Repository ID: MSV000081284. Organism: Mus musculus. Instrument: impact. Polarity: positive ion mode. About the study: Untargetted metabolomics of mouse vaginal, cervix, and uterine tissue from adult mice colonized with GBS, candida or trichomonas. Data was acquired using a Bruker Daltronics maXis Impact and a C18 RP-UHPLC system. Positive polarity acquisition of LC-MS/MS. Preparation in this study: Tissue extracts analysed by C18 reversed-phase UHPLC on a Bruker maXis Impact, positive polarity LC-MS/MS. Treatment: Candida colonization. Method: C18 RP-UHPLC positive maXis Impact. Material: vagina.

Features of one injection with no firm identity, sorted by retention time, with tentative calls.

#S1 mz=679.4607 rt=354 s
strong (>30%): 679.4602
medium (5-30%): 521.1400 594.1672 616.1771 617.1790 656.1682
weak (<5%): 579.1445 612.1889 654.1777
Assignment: The ion is C33H68NaO12+. Another ion of the same compound would help confirm this.

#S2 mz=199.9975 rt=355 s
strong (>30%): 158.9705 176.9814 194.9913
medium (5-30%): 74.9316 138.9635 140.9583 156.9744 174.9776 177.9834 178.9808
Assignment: Reads as inorganic or metal-containing ion.

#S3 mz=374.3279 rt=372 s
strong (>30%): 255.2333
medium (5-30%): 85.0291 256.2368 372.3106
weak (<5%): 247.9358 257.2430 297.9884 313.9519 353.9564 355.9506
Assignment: [M]+ of C21H44NO4; a weak lead is bis(2-hydroxyethyl)-methyl-(2-tetradecanoyloxyethyl)azanium, CCCCCCCCCCCCCC(=O)OCC[N+](C)(CCO)CCO or something close to it. This scan alone may not settle the call.
Chance of each structure for C21H44NO4 [M]+: bis(2-hydroxyethyl)-methyl-(2-tetradecanoyloxyethyl)azanium, CCCCCCCCCCCCCC(=O)OCC[N+](C)(CCO)CCO 53%; not listed 47%
Peak assignments: m/z 255.2333 C16H31O2+; m/z 85.0291 C4H5O2+

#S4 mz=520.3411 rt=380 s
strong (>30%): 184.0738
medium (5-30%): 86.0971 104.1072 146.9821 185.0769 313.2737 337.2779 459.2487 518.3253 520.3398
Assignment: A weak lead: LPC 18:2, C26H50NO7P, [M+H]+.
Peak assignments: m/z 520.3398 C26H51NO7P+ precursor; m/z 313.2737 C19H37O3+; m/z 184.0738 C5H15NO4P+; m/z 104.1072 C5H14NO+; m/z 86.0971 C5H12N+

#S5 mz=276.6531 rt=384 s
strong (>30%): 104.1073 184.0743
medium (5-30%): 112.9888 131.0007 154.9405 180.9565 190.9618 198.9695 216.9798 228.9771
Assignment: Reads as inorganic or metal-containing ion. This scan alone may not settle the call.

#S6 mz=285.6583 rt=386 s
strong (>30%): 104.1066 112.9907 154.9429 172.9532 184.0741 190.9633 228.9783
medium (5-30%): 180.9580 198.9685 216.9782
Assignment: Reads as inorganic or metal-containing ion. This scan alone may not settle the call.

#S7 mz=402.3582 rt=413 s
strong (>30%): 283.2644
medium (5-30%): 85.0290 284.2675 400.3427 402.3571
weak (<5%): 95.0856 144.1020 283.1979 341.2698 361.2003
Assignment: [M]+ of C23H48NO4; a weak lead is 2-hexadecanoyloxyethyl-bis(2-hydroxyethyl)-methylazanium, CCCCCCCCCCCCCCCC(=O)OCC[N+](C)(CCO)CCO or something close to it.
Chance of each structure: 2-hexadecanoyloxyethyl-bis(2-hydroxyethyl)-methylazanium, CCCCCCCCCCCCCCCC(=O)OCC[N+](C)(CCO)CCO as [M]+ 68%; 2-[2-[2-(methylamino)ethoxy]ethoxy]ethyl hexadecanoate, CCCCCCCCCCCCCCCC(=O)OCCOCCOCCNC as [M+H]+ 5%; not listed 27%
Peak assignments: m/z 402.3571 C23H48NO4+ precursor; m/z 283.2644 C18H35O2+; m/z 85.0290 C4H5O2+

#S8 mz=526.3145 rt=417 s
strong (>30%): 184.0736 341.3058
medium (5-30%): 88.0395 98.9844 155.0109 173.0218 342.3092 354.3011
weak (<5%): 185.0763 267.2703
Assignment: A weak lead: LPS 18:0, C24H48NO9P, [M+H]+.
Peak assignments: m/z 354.3011 C21H40NO3+; m/z 341.3058 C21H41O3+; m/z 184.0736 C5H15NO4P+; m/z 173.0218 C3H10O6P+; m/z 155.0109 C3H8O5P+; m/z 98.9844 H4O4P+; m/z 88.0395 C3H6NO2+

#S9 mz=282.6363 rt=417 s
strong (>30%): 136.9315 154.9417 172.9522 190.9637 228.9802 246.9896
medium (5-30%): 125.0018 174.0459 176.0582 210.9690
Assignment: Reads as inorganic or metal-containing ion.

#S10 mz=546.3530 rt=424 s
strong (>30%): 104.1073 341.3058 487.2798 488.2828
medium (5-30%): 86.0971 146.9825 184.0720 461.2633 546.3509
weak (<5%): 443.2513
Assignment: A weak lead: LPC 18:0, C26H54NO7P, [M+Na]+.
Peak assignments: m/z 546.3509 C26H54NNaO7P+ precursor; m/z 487.2798 C23H45NaO7P+ loss of C3H9N; m/z 461.2633 C21H43NaO7P+ loss of C5H11N; m/z 341.3058 C21H41O3+; m/z 146.9825 C2H5NaO4P+; m/z 104.1073 C5H14NO+; m/z 86.0971 C5H12N+

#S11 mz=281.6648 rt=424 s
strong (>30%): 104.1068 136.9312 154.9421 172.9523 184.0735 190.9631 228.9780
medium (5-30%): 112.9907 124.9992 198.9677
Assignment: Reads as inorganic or metal-containing ion. This scan alone may not settle the call.

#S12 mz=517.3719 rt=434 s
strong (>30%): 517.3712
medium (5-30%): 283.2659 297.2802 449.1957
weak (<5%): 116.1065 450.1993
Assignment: Tentative composition C26H54NaO8+. Another ion of the same compound would help confirm this.

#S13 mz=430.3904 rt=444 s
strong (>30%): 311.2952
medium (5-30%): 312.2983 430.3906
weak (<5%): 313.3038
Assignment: [M]+ of C25H52NO4; a weak lead is bis(2-hydroxyethyl)-methyl-(2-octadecanoyloxyethyl)azanium, CCCCCCCCCCCCCCCCCC(=O)OCC[N+](C)(CCO)CCO or something close to it.
Chance of each structure: bis(2-hydroxyethyl)-methyl-(2-octadecanoyloxyethyl)azanium, CCCCCCCCCCCCCCCCCC(=O)OCC[N+](C)(CCO)CCO as [M]+ 62%; 2-(2-prop-2-enoxyethoxy)ethyl octadecanoate, C=CCOCCOCCOC(=O)CCCCCCCCCCCCCCCCC as [M+NH4]+ 4%; 2-[2-[2-(methylamino)ethoxy]ethoxy]ethyl octadecanoate, CCCCCCCCCCCCCCCCCC(=O)OCCOCCOCCNC as [M+H]+ 3%; not listed 31%
Peak assignments: m/z 430.3906 C25H52NO4+ precursor; m/z 311.2952 C20H39O2+

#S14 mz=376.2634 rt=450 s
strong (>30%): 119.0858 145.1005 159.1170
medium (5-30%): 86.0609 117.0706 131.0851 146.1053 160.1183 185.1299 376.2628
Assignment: Likely formula C26H33NO ([M+H]+, ion C26H34NO+). This scan alone may not settle the call.
Peak assignments: m/z 376.2628 C26H34NO+ precursor; m/z 159.1170 C12H15+; m/z 145.1005 C11H13+; m/z 131.0851 C10H11+; m/z 119.0858 C9H11+; m/z 117.0706 C9H9+; m/z 86.0609 C4H8NO+

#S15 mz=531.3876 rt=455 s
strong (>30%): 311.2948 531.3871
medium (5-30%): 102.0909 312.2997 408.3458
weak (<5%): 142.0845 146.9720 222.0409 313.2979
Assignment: Likely formula C27H56O8 ([M+Na]+, ion C27H56NaO8+). Class: Organooxygen compounds. Another ion of the same compound would help confirm this.
Peak assignments: m/z 531.3871 C27H56NaO8+ precursor; m/z 311.2948 C20H39O2+

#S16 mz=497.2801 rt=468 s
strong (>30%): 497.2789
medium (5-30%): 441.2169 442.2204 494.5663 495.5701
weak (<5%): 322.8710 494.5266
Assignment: Tentative composition C24H41N4O5S+. This scan alone may not settle the call.

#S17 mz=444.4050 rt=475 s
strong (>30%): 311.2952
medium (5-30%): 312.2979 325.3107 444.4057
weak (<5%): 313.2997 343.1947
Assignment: Tentative composition C26H54NO4+.
Chance of each structure for C26H54NO4 [M]+: CCCCCCCCCCCCCCCCCC(=O)OCC[N+](C)(C)CCOCCO (in silico) 11%; not listed 89%
Peak assignments: m/z 444.4057 C26H54NO4+ precursor; m/z 325.3107 C21H41O2+; m/z 311.2952 C20H39O2+

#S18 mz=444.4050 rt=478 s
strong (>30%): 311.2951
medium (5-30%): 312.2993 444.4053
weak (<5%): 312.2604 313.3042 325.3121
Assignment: Tentative composition C26H54NO4+.
Chance of each structure for C26H54NO4 [M]+: CCCCCCCCCCCCCCCCCC(=O)OCC[N+](C)(C)CCOCCO (in silico) 11%; not listed 89%
Peak assignments: m/z 444.4053 C26H54NO4+ precursor; m/z 311.2951 C20H39O2+

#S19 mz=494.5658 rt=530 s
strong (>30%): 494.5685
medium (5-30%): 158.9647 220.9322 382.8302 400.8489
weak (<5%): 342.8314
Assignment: Tentative composition C34H72N+. This scan alone may not settle the call.

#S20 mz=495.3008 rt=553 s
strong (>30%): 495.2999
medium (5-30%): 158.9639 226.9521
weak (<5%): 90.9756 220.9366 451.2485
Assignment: The ion is C29H45NaO3P+. Another ion of the same compound would help confirm this.

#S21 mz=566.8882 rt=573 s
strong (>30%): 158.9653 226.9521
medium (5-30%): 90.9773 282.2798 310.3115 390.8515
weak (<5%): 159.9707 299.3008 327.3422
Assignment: Likely salt cluster ion: C8O8F12Na5+.

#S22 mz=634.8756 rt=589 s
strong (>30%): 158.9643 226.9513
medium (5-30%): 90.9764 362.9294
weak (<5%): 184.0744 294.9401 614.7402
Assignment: Reads as inorganic or metal-containing ion.

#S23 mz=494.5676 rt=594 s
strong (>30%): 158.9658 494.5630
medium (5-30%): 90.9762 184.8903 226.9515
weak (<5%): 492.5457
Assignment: Reads as inorganic or metal-containing ion. This scan alone may not settle the call.

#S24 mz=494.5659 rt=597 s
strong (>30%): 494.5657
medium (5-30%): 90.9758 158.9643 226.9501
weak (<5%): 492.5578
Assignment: The ion is C34H72N+. This scan alone may not settle the call.

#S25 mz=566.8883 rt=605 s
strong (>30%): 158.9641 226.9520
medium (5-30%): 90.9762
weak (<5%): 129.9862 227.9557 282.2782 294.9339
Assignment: Reads as inorganic or metal-containing ion.

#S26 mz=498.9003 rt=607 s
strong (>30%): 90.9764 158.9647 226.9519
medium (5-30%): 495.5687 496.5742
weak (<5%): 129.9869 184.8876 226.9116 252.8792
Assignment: Likely salt cluster ion: C7H3O10F6Na6+.

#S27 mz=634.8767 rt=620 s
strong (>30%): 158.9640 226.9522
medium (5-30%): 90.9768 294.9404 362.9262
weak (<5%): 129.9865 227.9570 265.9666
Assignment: Reads as inorganic or metal-containing ion.

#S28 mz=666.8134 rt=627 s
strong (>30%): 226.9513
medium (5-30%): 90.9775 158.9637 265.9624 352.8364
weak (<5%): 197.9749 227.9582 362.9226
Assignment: Reads as inorganic or metal-containing ion.

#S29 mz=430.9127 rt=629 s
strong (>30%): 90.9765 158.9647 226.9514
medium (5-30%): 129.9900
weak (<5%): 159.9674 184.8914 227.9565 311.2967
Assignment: Reads as inorganic or metal-containing ion.

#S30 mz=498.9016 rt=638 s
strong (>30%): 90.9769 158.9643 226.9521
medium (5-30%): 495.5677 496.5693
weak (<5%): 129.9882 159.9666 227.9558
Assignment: Likely salt cluster ion: C7H3O10F6Na6+.
